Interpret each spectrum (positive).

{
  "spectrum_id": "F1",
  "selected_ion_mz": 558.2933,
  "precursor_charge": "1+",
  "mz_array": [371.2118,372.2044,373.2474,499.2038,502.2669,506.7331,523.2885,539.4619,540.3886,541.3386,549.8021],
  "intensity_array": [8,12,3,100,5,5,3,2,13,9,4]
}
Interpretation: The ion is C26H50KNO7P+. This ion alone may not settle the call. Much of the strong signal is not assigned to this ion. RT 417 s.

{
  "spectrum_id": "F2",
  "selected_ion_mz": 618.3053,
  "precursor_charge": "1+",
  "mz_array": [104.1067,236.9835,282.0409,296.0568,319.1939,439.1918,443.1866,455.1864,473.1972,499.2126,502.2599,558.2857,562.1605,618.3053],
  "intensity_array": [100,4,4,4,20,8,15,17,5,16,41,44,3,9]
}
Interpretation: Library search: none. No confident formula. Losses from the precursor: C2H4O2 to 558.2857. By mass alone: 104.1067 C5H14NO+. Possible markers: 104.1067 (choline). RT 419 s.

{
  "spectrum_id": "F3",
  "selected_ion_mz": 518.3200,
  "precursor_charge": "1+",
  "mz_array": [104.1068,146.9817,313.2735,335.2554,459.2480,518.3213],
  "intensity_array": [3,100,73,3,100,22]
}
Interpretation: A weak lead: LPC 16:0, C24H50NO7P, [M+Na]+. RT 436 s.
Peak assignments: 518.3213 C24H50NNaO7P+ (precursor) | 459.2480 C21H41NaO7P+ loss of C3H9N | 313.2735 C19H37O3+ | 146.9817 C2H5NaO4P+

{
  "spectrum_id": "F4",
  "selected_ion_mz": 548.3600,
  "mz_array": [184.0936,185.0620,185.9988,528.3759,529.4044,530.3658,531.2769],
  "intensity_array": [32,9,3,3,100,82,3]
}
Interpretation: Tentative composition C28H53NO7P+. The selected precursor is its M+2 isotope peak. RT 441 s.

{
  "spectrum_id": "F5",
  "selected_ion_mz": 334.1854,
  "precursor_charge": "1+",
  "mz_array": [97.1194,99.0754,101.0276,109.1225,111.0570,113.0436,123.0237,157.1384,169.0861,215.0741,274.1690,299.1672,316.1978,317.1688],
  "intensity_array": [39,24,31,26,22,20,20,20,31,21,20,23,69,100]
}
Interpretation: The ion is C15H28NO7+. A better scan would help confirm this. RT 447 s.

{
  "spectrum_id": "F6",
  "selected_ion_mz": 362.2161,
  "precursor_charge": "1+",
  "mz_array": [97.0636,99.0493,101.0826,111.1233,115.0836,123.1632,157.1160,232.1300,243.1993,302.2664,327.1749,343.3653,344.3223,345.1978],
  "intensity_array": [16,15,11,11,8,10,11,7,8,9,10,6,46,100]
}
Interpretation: The ion is C17H32NO7+. A better scan would help confirm this. RT 449 s.

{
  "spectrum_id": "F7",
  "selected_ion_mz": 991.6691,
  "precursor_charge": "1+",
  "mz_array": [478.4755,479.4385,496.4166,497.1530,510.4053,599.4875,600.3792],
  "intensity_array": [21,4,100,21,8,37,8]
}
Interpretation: The ion is C48H101N2O14P2+. A better scan would help confirm this. RT 452 s.
Peak assignments: 600.3792 C28H60NO8P2+ | 599.4875 C35H67O7+ | 510.4053 C30H57NO3P+

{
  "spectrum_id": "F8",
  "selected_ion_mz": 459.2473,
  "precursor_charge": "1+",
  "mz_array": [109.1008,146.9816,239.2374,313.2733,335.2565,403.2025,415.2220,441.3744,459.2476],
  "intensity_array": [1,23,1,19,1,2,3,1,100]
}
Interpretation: Tentatively C=COP(=O)(O)OCC(O)COC(=O)CCCCCCCCCCCCCCC or a related isomer (C21H41O7P, [M+Na]+). RT 463 s.
Peak assignments: 459.2476 C21H41NaO7P+ (precursor) | 313.2733 C19H37O3+ | 146.9816 C2H5NaO4P+
Structure candidates for C21H41O7P [M+Na]+, most likely first: C=COP(=O)(O)OCC(O)COC(=O)CCCCCCCCCCCCCCC 0.25 | CCCCCCCCCCCCCCCC(=O)OCC(O)COP1(=O)OCCO1 (in silico) 0.10 | none of these 0.65

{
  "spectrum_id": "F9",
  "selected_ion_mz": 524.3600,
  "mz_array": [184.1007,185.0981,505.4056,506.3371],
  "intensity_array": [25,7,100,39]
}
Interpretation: The ion is C26H53NO7P+. The selected precursor is its M+2 isotope peak. RT 467 s.

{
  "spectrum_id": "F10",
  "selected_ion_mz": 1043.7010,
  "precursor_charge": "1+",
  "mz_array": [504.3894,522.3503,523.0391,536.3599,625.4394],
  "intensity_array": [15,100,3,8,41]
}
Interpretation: The ion is C52H105N2O14P2+. A better scan would help confirm this. Much of the strong signal is not assigned to this ion. RT 469 s.

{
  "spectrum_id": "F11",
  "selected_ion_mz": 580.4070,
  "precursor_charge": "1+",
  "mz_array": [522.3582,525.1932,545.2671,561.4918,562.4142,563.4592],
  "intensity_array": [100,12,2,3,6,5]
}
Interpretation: Tentative composition C28H59N3O7P+. A better scan would help confirm this. RT 471 s.

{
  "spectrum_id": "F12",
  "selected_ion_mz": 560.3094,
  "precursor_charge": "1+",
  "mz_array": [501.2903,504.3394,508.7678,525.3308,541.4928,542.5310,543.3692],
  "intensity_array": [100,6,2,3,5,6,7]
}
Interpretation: The ion is C26H52KNO7P+. A better scan would help confirm this. Much of the strong signal is not assigned to this ion. RT 472 s.

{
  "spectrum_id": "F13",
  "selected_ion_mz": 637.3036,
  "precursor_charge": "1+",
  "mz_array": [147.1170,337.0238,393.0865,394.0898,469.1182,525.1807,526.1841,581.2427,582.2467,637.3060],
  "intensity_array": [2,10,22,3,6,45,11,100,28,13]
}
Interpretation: Tentative composition C33H51O8P2+. RT 474 s.
Peak assignments: 637.3060 C33H51O8P2+ (precursor) | 581.2427 C29H43O8P2+ loss of C4H8 | 525.1807 C25H35O8P2+ | 469.1182 C21H27O8P2+ | 393.0865 C15H23O8P2+ | 337.0238 C11H15O8P2+
Structure candidates for C33H50O8P2 [M+H]+, most likely first: CC(C)(C)c1ccc(OP2(=O)OCC3(CO2)COP(=O)(Oc2ccc(C(C)(C)C)cc2C(C)(C)C)OC3)c(C(C)(C)C)c1 0.47 | none of these 0.53

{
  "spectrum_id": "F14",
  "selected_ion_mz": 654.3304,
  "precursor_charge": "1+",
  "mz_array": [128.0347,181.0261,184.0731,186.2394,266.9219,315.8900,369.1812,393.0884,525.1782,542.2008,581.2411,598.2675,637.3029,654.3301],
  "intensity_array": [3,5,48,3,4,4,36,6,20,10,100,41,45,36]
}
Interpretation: Tentative composition C33H54NO8P2+. A better scan would help confirm this. RT 476 s.
Peak assignments: 654.3301 C33H54NO8P2+ (precursor) | 637.3029 C33H51O8P2+ loss of NH3 | 598.2675 C29H46NO8P2+ loss of C4H8 | 581.2411 C29H43O8P2+ loss of C4H11N | 525.1782 C25H35O8P2+ | 369.1812 C19H30O5P+ | 184.0731 C5H15NO4P+ | 181.0261 C5H10O5P+

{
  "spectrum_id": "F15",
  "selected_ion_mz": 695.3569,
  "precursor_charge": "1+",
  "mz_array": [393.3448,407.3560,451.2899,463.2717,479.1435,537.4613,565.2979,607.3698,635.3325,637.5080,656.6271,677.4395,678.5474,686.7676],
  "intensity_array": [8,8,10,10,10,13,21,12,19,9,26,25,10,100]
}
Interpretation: Tentative composition C35H57N2O8P2+. This ion alone may not settle the call. RT 477 s.

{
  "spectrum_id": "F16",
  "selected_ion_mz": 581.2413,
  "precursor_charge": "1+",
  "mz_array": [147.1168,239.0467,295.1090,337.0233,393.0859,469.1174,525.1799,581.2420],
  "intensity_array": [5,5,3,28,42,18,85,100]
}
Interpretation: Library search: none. Tentative formulas, best first: C29H43O8P2+ (score 0.23, explains 100%). Losses from the precursor: C4H8 to 525.1799. By mass alone: 147.1168 C11H15+. RT 480 s.

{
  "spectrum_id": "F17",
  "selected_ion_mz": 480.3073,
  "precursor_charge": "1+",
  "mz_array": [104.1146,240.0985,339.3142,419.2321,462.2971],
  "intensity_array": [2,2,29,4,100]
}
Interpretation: Likely formula C23H46NO7P ([M+H]+, ion C23H47NO7P+). A better scan would help confirm this. RT 481 s.
Peak assignments: 462.2971 C23H45NO6P+ loss of H2O

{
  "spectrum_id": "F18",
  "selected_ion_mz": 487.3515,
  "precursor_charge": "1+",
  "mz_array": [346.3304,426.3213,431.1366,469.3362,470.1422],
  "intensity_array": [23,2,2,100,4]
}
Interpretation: Tentative composition C29H47N2O4+. A better scan would help confirm this. RT 488 s.

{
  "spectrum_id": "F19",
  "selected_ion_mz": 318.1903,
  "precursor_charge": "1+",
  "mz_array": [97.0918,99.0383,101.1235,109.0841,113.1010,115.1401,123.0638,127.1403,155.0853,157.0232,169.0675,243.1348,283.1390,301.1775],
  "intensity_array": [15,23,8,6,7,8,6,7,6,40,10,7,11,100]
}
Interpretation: The ion is C15H28NO6+. A better scan would help confirm this. Much of the strong signal is not assigned to this ion. RT 491 s.

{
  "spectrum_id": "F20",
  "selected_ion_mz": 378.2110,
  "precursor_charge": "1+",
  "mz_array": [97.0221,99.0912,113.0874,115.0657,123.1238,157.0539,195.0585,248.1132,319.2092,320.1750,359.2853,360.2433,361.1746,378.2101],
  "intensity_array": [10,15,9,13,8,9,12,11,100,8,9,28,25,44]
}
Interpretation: Tentative composition C17H32NO8+. A better scan would help confirm this. RT 494 s.

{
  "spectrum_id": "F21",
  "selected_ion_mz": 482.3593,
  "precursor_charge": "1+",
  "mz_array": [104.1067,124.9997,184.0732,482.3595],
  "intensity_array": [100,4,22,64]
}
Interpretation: Probably LPC O-16:0, C24H52NO6P, as [M+H]+. RT 495 s.
Peak assignments: 482.3595 C24H53NO6P+ (precursor) | 184.0732 C5H15NO4P+ | 124.9997 C2H6O4P+ | 104.1067 C5H14NO+

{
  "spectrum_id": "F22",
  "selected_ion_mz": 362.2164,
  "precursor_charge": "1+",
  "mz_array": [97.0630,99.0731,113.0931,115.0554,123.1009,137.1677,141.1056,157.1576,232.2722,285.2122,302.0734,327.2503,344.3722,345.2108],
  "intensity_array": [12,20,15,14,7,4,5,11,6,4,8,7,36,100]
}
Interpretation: The ion is C17H32NO7+. A better scan would help confirm this. RT 514 s.

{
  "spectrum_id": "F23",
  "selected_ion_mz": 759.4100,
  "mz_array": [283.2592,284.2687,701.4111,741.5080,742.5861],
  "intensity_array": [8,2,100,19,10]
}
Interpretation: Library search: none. No confident formula. RT 519 s.

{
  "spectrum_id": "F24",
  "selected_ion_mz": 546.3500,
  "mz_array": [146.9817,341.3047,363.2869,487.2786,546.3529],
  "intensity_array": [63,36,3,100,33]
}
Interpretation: Probably LPC 18:0, C26H54NO7P, as [M+Na]+. RT 525 s.
Peak assignments: 546.3529 C26H54NNaO7P+ (precursor) | 487.2786 C23H45NaO7P+ loss of C3H9N | 341.3047 C21H41O3+ | 146.9817 C2H5NaO4P+

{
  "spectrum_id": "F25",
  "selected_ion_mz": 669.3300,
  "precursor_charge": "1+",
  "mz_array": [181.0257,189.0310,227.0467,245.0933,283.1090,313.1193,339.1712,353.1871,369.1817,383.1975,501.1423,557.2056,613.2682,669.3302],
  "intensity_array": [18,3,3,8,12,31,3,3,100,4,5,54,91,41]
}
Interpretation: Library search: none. Tentative formulas, best first: C34H55O9P2+ (score 0.21, explains 100%). Losses from the precursor: C4H8 to 613.2682. RT 534 s.

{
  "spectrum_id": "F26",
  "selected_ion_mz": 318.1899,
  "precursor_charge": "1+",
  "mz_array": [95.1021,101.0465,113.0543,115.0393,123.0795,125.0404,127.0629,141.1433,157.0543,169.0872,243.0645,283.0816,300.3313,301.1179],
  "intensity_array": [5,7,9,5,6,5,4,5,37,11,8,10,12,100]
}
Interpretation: The ion is C15H28NO6+. A better scan would help confirm this. Much of the strong signal is not assigned to this ion. RT 537 s.

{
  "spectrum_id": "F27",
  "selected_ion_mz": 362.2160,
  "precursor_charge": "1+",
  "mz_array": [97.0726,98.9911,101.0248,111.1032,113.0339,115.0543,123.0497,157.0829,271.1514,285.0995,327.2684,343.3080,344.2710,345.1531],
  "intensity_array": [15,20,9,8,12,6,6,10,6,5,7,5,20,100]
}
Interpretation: The ion is C17H32NO7+. A better scan would help confirm this. RT 545 s.

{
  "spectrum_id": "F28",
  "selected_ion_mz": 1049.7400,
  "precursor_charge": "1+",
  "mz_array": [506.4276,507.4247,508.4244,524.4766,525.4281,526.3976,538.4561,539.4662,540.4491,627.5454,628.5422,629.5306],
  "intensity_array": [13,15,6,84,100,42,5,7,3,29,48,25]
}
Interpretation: Tentative composition C52H109N2O14P2+. The selected precursor is its M+2 isotope peak. RT 551 s.

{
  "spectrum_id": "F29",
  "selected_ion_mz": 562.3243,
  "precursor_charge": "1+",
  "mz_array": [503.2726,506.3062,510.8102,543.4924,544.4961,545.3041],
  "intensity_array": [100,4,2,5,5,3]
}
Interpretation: The ion is C26H54KNO7P+. A better scan would help confirm this. RT 554 s.

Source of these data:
Source: Homo sapiens
Acquired on: LTQ Velos ETD
Method: LC-MS/MS lipidomics, positive mode
Material: blood plasma
Title: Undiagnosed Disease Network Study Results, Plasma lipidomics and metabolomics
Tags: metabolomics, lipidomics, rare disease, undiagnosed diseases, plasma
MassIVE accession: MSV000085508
